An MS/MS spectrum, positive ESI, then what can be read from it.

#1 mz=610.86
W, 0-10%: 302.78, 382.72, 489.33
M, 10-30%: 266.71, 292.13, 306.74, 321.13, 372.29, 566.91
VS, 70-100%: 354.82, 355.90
Likely inorganic or metal-containing ion. (p = 0.65). Elutes at 2.6 min.

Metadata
Species: Moorea bouillonii
MS platform: TEMPUS TOF
Material: cyanobacterial crude extract
Strain: PNG
Extract: dichloromethane:methanol 2:1
Data set: Comparative genomics - PNAS - Moorea
Keywords: Moorea, Marine Cyanobacteria
